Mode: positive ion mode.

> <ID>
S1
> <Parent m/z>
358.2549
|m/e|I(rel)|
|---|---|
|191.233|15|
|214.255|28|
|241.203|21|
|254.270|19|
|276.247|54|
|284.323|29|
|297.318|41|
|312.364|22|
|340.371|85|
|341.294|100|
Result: Tentative composition C26H32N+. A better scan would help confirm this. Some main peaks are unassigned, so the spectrum may be mixed. RT 280 s.

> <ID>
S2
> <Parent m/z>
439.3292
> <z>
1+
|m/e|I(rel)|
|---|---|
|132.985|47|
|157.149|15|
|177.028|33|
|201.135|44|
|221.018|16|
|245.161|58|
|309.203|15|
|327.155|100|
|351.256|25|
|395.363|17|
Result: The ion is C22H47O8+. A better scan would help confirm this. Some main peaks are unassigned, so the spectrum may be mixed. RT 283 s.

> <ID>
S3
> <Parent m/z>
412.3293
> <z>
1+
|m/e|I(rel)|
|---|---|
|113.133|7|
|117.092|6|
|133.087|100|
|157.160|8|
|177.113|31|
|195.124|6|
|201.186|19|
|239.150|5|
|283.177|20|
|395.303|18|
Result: Tentatively CCCCCCCCOCCOCCOCCOCCOCCOCCO (C20H42O7, [M+NH4]+). Class: Organooxygen compounds. RT 286 s.
Peak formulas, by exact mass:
  113.133 C8H17+
  117.092 C6H13O2+
  133.087 C6H13O3+
  157.160 C10H21O+
  177.113 C8H17O4+
  195.124 C8H19O5+
  201.186 C12H25O2+
  239.150 C10H23O6+
  283.177 C12H27O7+
  395.303 C20H43O7+
Structure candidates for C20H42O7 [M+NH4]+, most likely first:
  CCCCCCCCOCCOCCOCCOCCOCCOCCO: 54%
  other: 46%

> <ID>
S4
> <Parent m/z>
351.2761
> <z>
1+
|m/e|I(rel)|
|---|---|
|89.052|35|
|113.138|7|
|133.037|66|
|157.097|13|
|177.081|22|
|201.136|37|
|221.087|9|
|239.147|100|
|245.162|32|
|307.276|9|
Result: Tentative composition C18H39O6+. Some main peaks are unassigned, so the spectrum may be mixed. RT 288 s.

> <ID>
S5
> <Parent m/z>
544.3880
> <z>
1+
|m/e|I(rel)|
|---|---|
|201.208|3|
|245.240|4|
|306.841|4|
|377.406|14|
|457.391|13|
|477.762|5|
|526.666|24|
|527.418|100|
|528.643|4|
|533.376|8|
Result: Tentative composition C29H54NO8+. A better scan would help confirm this. Some main peaks are unassigned, so the spectrum may be mixed. RT 290 s.

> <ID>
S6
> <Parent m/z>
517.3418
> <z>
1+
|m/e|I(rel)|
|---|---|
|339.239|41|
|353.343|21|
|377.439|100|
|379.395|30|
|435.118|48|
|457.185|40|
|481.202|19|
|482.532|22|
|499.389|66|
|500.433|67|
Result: Tentative composition C28H45N4O5+. A better scan would help confirm this. Some main peaks are unassigned, so the spectrum may be mixed. RT 291 s.

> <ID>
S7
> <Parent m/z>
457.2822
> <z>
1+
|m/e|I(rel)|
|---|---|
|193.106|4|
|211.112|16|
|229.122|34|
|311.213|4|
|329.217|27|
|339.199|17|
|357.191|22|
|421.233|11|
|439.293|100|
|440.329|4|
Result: Tentative composition C24H41O8+. A better scan would help confirm this. RT 292 s.

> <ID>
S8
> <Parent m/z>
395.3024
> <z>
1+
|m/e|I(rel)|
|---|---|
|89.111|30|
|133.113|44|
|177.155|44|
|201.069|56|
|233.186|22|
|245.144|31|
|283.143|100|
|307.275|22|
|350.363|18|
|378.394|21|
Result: Tentative composition C20H43O7+. A better scan would help confirm this. Some main peaks are unassigned, so the spectrum may be mixed. RT 293 s.

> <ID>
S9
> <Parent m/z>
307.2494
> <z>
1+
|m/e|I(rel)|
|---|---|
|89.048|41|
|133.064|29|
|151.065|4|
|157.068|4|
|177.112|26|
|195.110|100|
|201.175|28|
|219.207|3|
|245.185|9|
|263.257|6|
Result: The ion is C16H35O5+. A better scan would help confirm this. Some main peaks are unassigned, so the spectrum may be mixed. RT 301 s.

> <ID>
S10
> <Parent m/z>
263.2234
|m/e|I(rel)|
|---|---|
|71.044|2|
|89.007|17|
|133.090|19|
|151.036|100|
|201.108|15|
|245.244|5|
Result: The ion is C14H31O4+. A better scan would help confirm this. Some main peaks are unassigned, so the spectrum may be mixed. RT 303 s.

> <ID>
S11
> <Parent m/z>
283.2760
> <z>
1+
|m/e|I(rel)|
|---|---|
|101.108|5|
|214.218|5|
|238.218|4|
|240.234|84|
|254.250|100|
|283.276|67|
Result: C17H35N2O+; most likely C17H34N2O as [M+H]+. No structure assigned. RT 311 s.
Peak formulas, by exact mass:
  101.108 C5H13N2+
  214.218 C13H28NO+
  238.218 C15H28NO+
  240.234 C15H30NO+
  254.250 C16H32NO+
  283.276 C17H35N2O+ precursor
Structure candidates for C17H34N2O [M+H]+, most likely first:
  1-(1,4-diazepan-1-yl)dodecan-1-one, CCCCCCCCCCCC(=O)N1CCCNCC1: 10%
  N-methyl-N-pyrrolidin-3-yldodecanamide, CCCCCCCCCCCC(=O)N(C)C1CCNC1: 4%
  other: 86%

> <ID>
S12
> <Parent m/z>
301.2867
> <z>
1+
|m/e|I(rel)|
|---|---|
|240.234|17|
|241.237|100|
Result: Tentative composition C17H37N2O2+. Some main peaks are unassigned, so the spectrum may be mixed. RT 314 s.

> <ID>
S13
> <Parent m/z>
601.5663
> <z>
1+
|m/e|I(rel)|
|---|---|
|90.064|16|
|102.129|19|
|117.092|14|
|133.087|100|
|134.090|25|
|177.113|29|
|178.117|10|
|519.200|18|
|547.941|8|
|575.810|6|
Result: Tentative composition C34H73N4O4+. This ion alone may not settle the call. RT 325 s.
Peak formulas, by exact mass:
  102.129 C6H16N+
  117.092 C6H13O2+

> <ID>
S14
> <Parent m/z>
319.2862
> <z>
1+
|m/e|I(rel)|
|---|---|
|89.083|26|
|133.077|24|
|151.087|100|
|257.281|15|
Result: The ion is C18H39O4+. A better scan would help confirm this. Some main peaks are unassigned, so the spectrum may be mixed. RT 326 s.

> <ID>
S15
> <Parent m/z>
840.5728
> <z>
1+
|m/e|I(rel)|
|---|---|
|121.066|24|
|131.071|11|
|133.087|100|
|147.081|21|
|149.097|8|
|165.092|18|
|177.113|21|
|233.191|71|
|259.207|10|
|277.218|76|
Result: C42H82NO15+; most likely C42H78O15 as [M+NH4]+. No structure assigned. RT 331 s.
Peak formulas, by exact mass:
  121.066 C8H9O+
  131.071 C6H11O3+
  133.087 C6H13O3+
  147.081 C10H11O+
  149.097 C10H13O+
  165.092 C10H13O2+
  177.113 C8H17O4+
  233.191 C16H25O+
  259.207 C18H27O+
  277.218 C18H29O2+
Structure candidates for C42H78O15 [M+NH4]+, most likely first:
  Triton X-100.14, CC(C)(C)CC(C)(C)c1ccc(OCCOCCOCCOCCOCCOCCOCCOCCOCCOCCOCCOCCOCCOCCO)cc1: 45%
  CCCCCCCCc1ccc(OCCOCCOCCOCCOCCOCCOCCOCCOCCOCCOCCOCCOCCOCCO)cc1: 15%
  other: 40%

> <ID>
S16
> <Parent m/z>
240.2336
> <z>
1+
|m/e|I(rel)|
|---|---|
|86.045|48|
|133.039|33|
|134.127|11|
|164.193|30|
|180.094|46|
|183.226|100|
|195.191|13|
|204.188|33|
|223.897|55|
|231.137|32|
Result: Tentative composition C15H30NO+. A better scan would help confirm this. Some main peaks are unassigned, so the spectrum may be mixed. RT 333 s.

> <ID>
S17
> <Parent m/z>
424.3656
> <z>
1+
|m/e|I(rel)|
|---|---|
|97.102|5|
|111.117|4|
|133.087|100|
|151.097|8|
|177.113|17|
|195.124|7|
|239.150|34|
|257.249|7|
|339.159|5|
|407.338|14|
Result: Likely Laureth-5, CCCCCCCCCCCCOCCOCCOCCOCCOCCO or a close isomer (C22H46O6, [M+NH4]+). Class: Organooxygen compounds. RT 333 s.
Peak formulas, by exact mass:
  97.102 C7H13+
  111.117 C8H15+
  151.097 C6H15O4+
  195.124 C8H19O5+
  239.150 C10H23O6+
  407.338 C22H47O6+
Structure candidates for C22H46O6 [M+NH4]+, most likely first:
  Laureth-5, CCCCCCCCCCCCOCCOCCOCCOCCOCCO: 75%
  other: 25%

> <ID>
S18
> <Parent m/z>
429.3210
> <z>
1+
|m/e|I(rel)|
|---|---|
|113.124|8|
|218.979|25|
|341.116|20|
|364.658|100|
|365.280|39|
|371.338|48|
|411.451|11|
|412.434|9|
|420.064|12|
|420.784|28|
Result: The ion is C22H46NaO6+. This ion alone may not settle the call. Some main peaks are unassigned, so the spectrum may be mixed. RT 334 s.

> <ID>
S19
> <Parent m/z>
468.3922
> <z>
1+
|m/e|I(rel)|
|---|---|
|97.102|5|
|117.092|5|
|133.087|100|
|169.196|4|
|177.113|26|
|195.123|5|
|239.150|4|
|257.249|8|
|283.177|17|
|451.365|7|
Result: Tentatively Hexaethylene glycol monododecyl ether, CCCCCCCCCCCCOCCOCCOCCOCCOCCOCCO or a related isomer (C24H50O7, [M+NH4]+). Class: Organooxygen compounds. RT 335 s.
Peak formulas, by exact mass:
  97.102 C7H13+
  117.092 C6H13O2+
  169.196 C12H25+
  195.123 C8H19O5+
  239.150 C10H23O6+
  257.249 C16H33O2+
  283.177 C12H27O7+
  451.365 C24H51O7+
Structure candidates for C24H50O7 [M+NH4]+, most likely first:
  Hexaethylene glycol monododecyl ether, CCCCCCCCCCCCOCCOCCOCCOCCOCCOCCO: 34%
  other: 66%

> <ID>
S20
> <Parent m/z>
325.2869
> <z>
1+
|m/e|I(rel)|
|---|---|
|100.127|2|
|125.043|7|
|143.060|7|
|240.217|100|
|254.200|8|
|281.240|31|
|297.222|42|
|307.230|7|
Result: The ion is C19H37N2O2+. A better scan would help confirm this. RT 337 s.

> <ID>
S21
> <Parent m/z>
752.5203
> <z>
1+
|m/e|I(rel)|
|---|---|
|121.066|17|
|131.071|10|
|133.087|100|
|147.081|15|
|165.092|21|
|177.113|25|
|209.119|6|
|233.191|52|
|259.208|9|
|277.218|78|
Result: Tentatively CC(C)(C)CC(C)(C)c1ccc(OCCOCCOCCOCCOCCOCCOCCOCCOCCOCCOCCOCCO)cc1 or a related isomer (C38H70O13, [M+NH4]+). RT 337 s.
Peak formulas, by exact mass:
  121.066 C8H9O+
  131.071 C6H11O3+
  133.087 C6H13O3+
  147.081 C10H11O+
  165.092 C10H13O2+
  177.113 C8H17O4+
  209.119 C12H17O3+
  233.191 C16H25O+
  259.208 C18H27O+
  277.218 C18H29O2+
Structure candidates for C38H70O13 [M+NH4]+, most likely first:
  CC(C)(C)CC(C)(C)c1ccc(OCCOCCOCCOCCOCCOCCOCCOCCOCCOCCOCCOCCO)cc1: 42%
  CCCCCCCCc1ccc(OCCOCCOCCOCCOCCOCCOCCOCCOCCOCCOCCOCCO)cc1: 17%
  other: 41%

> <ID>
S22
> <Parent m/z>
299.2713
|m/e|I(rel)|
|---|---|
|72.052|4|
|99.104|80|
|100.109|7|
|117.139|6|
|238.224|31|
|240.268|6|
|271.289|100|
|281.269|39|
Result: The ion is C17H35N2O2+. A better scan would help confirm this. Some main peaks are unassigned, so the spectrum may be mixed. RT 338 s.

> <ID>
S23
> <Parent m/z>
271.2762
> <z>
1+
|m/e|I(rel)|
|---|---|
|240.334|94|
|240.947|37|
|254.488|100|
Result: The ion is C16H35N2O+. A better scan would help confirm this. Some main peaks are unassigned, so the spectrum may be mixed. RT 341 s.

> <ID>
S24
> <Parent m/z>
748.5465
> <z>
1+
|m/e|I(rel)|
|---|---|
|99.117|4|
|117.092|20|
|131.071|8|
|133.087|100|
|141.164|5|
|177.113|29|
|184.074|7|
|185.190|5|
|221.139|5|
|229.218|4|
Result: Tentatively CCCCCCCCCCOCCOCCOCCOCCOCCOCCOCCOCCOCCOCCOCCOCCOCCO or a related isomer (C36H74O14, [M+NH4]+). Class: Organooxygen compounds. RT 341 s.
Peak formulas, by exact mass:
  99.117 C7H15+
  117.092 C6H13O2+
  131.071 C6H11O3+
  133.087 C6H13O3+
  141.164 C10H21+
  177.113 C8H17O4+
  185.190 C12H25O+
Structure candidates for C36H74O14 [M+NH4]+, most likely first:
  CCCCCCCCCCOCCOCCOCCOCCOCCOCCOCCOCCOCCOCCOCCOCCOCCO: 64%
  other: 36%

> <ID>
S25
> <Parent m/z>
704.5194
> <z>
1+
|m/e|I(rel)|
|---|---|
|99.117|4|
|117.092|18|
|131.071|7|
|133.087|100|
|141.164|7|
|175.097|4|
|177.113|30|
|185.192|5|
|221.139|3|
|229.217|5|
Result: Tentatively CCCCCCCCCCOCCOCCOCCOCCOCCOCCOCCOCCOCCOCCOCCOCCO or a related isomer (C34H70O13, [M+NH4]+). Class: Organooxygen compounds. RT 343 s.
Peak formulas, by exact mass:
  117.092 C6H13O2+
  131.071 C6H11O3+
  133.087 C6H13O3+
  141.164 C10H21+
  175.097 C8H15O4+
  177.113 C8H17O4+
  229.217 C14H29O2+
Structure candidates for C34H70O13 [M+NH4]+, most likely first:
  CCCCCCCCCCOCCOCCOCCOCCOCCOCCOCCOCCOCCOCCOCCOCCO: 55%
  other: 45%

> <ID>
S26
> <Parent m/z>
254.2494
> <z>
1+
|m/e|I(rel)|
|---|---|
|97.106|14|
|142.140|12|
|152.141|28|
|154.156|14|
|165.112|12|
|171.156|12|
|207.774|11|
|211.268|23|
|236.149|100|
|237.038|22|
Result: Tentative composition C16H32NO+. A better scan would help confirm this. Some main peaks are unassigned, so the spectrum may be mixed. RT 343 s.

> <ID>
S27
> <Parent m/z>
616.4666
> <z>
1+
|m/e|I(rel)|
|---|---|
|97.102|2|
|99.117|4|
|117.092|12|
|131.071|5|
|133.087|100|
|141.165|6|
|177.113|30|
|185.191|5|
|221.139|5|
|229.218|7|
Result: Tentatively CCCCCCCCCCOCCOCCOCCOCCOCCOCCOCCOCCOCCOCCO or a related isomer (C30H62O11, [M+NH4]+). Class: Organooxygen compounds. RT 352 s.
Peak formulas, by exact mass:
  99.117 C7H15+
  117.092 C6H13O2+
  131.071 C6H11O3+
  133.087 C6H13O3+
  141.165 C10H21+
  177.113 C8H17O4+
  185.191 C12H25O+
  221.139 C10H21O5+
  229.218 C14H29O2+
Structure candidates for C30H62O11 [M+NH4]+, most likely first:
  CCCCCCCCCCOCCOCCOCCOCCOCCOCCOCCOCCOCCOCCO: 59%
  other: 41%

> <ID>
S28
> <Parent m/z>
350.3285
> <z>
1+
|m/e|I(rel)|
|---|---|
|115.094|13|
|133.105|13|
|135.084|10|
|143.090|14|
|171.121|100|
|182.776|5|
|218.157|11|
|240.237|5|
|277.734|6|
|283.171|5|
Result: Tentative composition C19H44NO4+. The call may need more than this one scan. Some main peaks are unassigned, so the spectrum may be mixed. RT 361 s.

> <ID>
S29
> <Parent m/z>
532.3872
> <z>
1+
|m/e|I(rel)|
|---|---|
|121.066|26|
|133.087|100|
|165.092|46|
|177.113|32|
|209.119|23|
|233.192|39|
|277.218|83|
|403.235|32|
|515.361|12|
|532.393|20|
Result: Likely CC(C)(C)CC(C)(C)c1ccc(OCCOCCOCCOCCOCCOCCOCCO)cc1 (C28H50O8, [M+NH4]+). Class: Benzene and substituted derivatives. RT 363 s.
Peak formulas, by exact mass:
  121.066 C8H9O+
  165.092 C10H13O2+
  209.119 C12H17O3+
  233.192 C16H25O+
  277.218 C18H29O2+
  403.235 C20H35O8+
  515.361 C28H51O8+
  532.393 C28H54NO8+ precursor
Structure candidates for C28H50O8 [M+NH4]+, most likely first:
  CC(C)(C)CC(C)(C)c1ccc(OCCOCCOCCOCCOCCOCCOCCO)cc1: 74%
  other: 26%

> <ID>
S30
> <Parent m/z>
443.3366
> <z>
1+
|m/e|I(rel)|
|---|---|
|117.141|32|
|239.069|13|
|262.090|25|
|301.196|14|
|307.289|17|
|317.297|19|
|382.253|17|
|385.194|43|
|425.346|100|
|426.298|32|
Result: Tentative composition C23H48NaO6+. This ion alone may not settle the call. RT 364 s.

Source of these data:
Organism or sample type: Homo sapiens
MS platform: LTQ Orbitrap Velos
Preparation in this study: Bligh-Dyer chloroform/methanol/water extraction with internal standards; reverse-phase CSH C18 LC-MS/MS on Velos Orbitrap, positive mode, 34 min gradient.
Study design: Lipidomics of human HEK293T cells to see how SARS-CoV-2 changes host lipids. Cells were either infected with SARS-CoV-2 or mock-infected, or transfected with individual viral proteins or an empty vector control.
Treatment: viral protein NSP4 plasmid
Strain: HEK293T
Time: 48 h
Material: cells
Project: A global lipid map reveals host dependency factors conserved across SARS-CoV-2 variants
